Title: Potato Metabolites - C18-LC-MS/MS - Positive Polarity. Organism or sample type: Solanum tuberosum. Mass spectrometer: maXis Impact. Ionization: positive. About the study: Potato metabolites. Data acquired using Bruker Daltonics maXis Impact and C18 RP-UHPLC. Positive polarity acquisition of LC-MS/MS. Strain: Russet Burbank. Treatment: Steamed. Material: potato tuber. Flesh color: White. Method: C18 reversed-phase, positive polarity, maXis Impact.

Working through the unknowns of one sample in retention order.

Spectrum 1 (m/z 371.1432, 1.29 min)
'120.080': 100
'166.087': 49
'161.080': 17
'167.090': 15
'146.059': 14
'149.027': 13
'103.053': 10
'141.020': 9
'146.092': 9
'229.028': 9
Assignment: No annotation.

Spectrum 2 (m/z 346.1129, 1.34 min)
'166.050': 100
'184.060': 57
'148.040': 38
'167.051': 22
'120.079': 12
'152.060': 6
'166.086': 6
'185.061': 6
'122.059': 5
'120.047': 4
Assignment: Tentative composition C14H20NO9+.
Peaks: 122.059: C7H8NO+; 148.040: C8H6NO2+; 166.050: C8H8NO3+; 166.086: C9H12NO2+; 184.060: C8H10NO4+

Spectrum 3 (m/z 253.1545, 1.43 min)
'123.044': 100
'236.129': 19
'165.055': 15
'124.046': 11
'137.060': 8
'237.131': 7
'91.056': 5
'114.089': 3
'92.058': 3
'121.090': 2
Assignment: Likely N-(4-aminobutyl)-3-(3,4-dihydroxyphenyl)propanimidic acid, NCCCCNC(=O)CCc1ccc(O)c(O)c1 (C13H20N2O3, [M+H]+). Likely class: Phenols.
Structure candidates for C13H20N2O3 [M+H]+, most likely first: N-(4-aminobutyl)-3-(3,4-dihydroxyphenyl)propanimidic acid, NCCCCNC(=O)CCc1ccc(O)c(O)c1 0.70; something else 0.30
Peaks: 123.044: C7H7O2+ (*Cc1ccc(O)c(O)c1); 137.060: C8H9O2+ (*CCc1ccc(O)c(O)c1); 165.055: C9H9O3+ (*C(=O)CCc1ccc(O)c(O)c1); 236.129: C13H18NO3+ (loss of NH3)

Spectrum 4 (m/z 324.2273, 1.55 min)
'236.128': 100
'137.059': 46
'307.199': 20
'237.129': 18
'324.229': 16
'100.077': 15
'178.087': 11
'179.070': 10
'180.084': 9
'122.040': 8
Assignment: Tentative composition C17H30N3O3+.
Peaks: 100.077: C5H10NO+; 137.059: C8H9O2+; 178.087: C10H12NO2+; 179.070: C10H11O3+; 236.128: C13H18NO3+ (loss of C4H12N2); 307.199: C17H27N2O3+ (loss of NH3); 324.229: C17H30N3O3+ precursor

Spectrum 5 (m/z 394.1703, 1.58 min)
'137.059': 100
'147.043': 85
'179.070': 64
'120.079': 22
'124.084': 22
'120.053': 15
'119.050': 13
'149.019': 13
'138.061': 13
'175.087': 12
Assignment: Tentative composition C16H28NO10+.
Structure candidates for C16H24O10 [M+NH4]+, most likely first: 6-O-methylcatalpol, COC1C2C=COC(OC3OC(CO)C(O)C(O)C3O)C2C2(CO)OC12 0.07; Guaiacylglycerol 2-glucoside, COc1cc(C(O)C(CO)OC2OC(CO)C(O)C(O)C2O)ccc1O 0.06; Guaiacylglycerol 1-glucoside, COc1cc(C(OC2OC(CO)C(O)C(O)C2O)C(O)CO)ccc1O 0.04; something else 0.83
Peaks: 119.050: C8H7O+; 137.059: C8H9O2+; 147.043: C9H7O2+; 179.070: C10H11O3+

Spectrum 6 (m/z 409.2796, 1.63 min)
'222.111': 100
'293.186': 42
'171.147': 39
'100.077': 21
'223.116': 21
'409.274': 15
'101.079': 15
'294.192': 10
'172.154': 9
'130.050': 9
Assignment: C21H37N4O4+; most likely C21H36N4O4 as [M+H]+. No structure assigned. Likely class: Phenols. A better scan would help confirm this.
Structure candidates for C21H36N4O4 [M+H]+, most likely first: CC(=O)NCCCNCCCCNCCCNC(=O)CCc1ccc(O)c(O)c1 (in silico) 0.18; something else 0.82
Peaks: 100.077: C5H10NO+; 130.050: C5H8NO3+; 293.186: C16H25N2O3+

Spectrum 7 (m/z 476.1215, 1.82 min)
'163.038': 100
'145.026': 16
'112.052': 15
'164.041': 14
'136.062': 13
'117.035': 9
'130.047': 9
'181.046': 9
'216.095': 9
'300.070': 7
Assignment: C19H26NO11S+; most likely C19H25NO11S as [M+H]+. No structure assigned. A better scan would help confirm this.
Peaks: 136.062: C4H10NO4+; 163.038: C9H7O3+

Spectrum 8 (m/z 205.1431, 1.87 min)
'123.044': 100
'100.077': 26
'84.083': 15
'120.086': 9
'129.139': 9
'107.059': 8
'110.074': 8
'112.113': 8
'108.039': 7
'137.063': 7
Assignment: Low-mass fragments fit 129.139 C7H17N2+, 112.113 C7H14N+.

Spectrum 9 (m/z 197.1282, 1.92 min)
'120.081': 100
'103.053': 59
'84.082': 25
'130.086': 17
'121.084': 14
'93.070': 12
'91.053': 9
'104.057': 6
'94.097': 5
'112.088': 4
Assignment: Tentatively Methyl l-phenylalaninate, COC(=O)C(N)Cc1ccccc1 or a related isomer (C10H13NO2, [M+NH4]+).
Structure candidates for C10H13NO2 [M+NH4]+, most likely first: Methyl l-phenylalaninate, COC(=O)C(N)Cc1ccccc1 0.41; N-(2-hydroxy-2-phenylethyl)acetamide, CC(=O)NCC(O)c1ccccc1 0.04; something else 0.55
Peaks: 84.082: C5H10N+; 91.053: C7H7+; 93.070: C7H9+; 103.053: C8H7+ (loss of C2H10N2O2); 130.086: C6H12NO2+ (loss of C4H5N)

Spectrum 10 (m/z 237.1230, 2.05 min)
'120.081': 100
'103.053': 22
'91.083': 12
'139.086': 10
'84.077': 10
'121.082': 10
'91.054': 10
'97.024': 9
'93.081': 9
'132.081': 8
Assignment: C12H17N2O3+; most likely C12H16N2O3 as [M+H]+. No structure assigned.
Peaks: 91.054: C7H7+; 103.053: C8H7+; 132.081: C9H10N+; 139.086: C7H11N2O+ (loss of C5H6O2)

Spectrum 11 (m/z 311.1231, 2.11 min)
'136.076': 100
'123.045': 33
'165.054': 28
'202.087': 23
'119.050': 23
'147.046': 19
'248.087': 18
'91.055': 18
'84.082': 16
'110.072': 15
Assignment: Likely Glutamyltyrosine, NC(CCC(=O)NC(Cc1ccc(O)cc1)C(=O)O)C(=O)O (C14H18N2O6, [M+H]+). Likely class: Carboxylic acids and derivatives.
Structure candidates for C14H18N2O6 [M+H]+, most likely first: Glutamyltyrosine, NC(CCC(=O)NC(Cc1ccc(O)cc1)C(=O)O)C(=O)O 0.79; something else 0.21
Peaks: 84.082: C5H10N+; 91.055: C7H7+ benzyl/tropylium; 119.050: C8H7O+; 123.045: C7H7O2+; 136.076: C8H10NO+ tyrosine immonium; 165.054: C9H9O3+ (*C(Cc1ccc(O)cc1)C(=O)O); 202.087: C12H12NO2+

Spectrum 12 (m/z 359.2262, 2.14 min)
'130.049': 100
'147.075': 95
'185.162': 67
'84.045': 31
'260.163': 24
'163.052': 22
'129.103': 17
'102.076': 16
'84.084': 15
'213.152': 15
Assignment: C16H31N4O5+; most likely C16H30N4O5 as [M+H]+. No structure assigned. A better scan would help confirm this.
Structure candidates for C16H30N4O5 [M+H]+, most likely first: Val-Leu-Gln, CC(C)CC(NC(=O)C(N)C(C)C)C(=O)NC(CCC(N)=O)C(=O)O 0.27; Val-Ile-Gln, CCC(C)C(NC(=O)C(N)C(C)C)C(=O)NC(CCC(N)=O)C(=O)O 0.10; something else 0.63
Peaks: 84.045: C4H6NO+; 130.049: C5H8NO3+; 147.075: C5H11N2O3+

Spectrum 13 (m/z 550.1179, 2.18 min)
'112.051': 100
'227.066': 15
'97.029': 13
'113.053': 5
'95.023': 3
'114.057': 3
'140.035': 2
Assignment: Tentatively Nc1ccn(C2OC(COP(=O)(O)OC3C(O)C(CO)OC3n3ccc(=O)[nH]c3=O)C(O)C2O)c(=O)n1 or a related isomer (C18H24N5O13P, [M+H]+). Likely class: Pyrimidine nucleotides.
Structure candidates for C18H24N5O13P [M+H]+, most likely first: Nc1ccn(C2OC(CO)C(OP(=O)(O)OCC3OC(n4ccc(=O)[nH]c4=O)C(O)C3O)C2O)c(=O)n1 0.30; Nc1ccn(C2OC(COP(=O)(O)OC3C(CO)OC(n4ccc(=O)[nH]c4=O)C3O)C(O)C2O)c(=O)n1 0.29; Nc1ccn(C2OC(COP(=O)(O)OC3C(O)C(CO)OC3n3ccc(=O)[nH]c3=O)C(O)C2O)c(=O)n1 0.05; something else 0.36
Peaks: 97.029: C5H5O2+; 112.051: C4H6N3O+

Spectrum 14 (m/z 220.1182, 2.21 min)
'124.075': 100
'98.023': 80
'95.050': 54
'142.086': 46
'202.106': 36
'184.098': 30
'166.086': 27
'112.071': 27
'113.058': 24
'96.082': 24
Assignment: Likely pantothenic acid, CC(C)(CO)C(O)C(=O)NCCC(=O)O (C9H17NO5, [M+H]+).
Structure candidates for C9H17NO5 [M+H]+, most likely first: pantothenic acid, CC(C)(CO)C(O)C(=O)NCCC(=O)O 0.89; something else 0.11
Peaks: 95.050: C6H7O+; 96.082: C6H10N+; 98.023: C4H4NO2+; 124.075: C7H10NO+ (loss of C2H8O4); 142.086: C7H12NO2+ (loss of C2H6O3); 166.086: C9H12NO2+ (loss of 3 H2O); 184.098: C9H14NO3+ (loss of 2 H2O); 202.106: C9H16NO4+ (loss of H2O)

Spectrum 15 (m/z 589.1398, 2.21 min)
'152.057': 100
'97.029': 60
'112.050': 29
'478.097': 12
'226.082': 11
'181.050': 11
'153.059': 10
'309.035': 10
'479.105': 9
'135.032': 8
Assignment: Tentatively Nc1ccn(C2OC(COP(=O)(O)OC3C(CO)OC(n4cnc5c(=O)[nH]c(N)nc54)C3O)C(O)C2O)c(=O)n1 or a related isomer (C19H25N8O12P, [M+H]+).
Structure candidates for C19H25N8O12P [M+H]+, most likely first: Nc1ccn(C2OC(COP(=O)(O)OC3C(CO)OC(n4cnc5c(=O)[nH]c(N)nc54)C3O)C(O)C2O)c(=O)n1 0.14; N=c1ccn(C2OC(CO)C(O)C2OP(=O)(O)OCC2OC(n3cnc4c(O)nc(=N)[nH]c43)C(O)C2O)c(O)n1 0.12; Nc1ccn(C2OC(CO)C(OP(=O)(O)OCC3OC(n4cnc5c(=O)[nH]c(N)nc54)C(O)C3O)C2O)c(=O)n1 0.06; something else 0.68
Peaks: 97.029: C5H5O2+; 112.050: C4H6N3O+
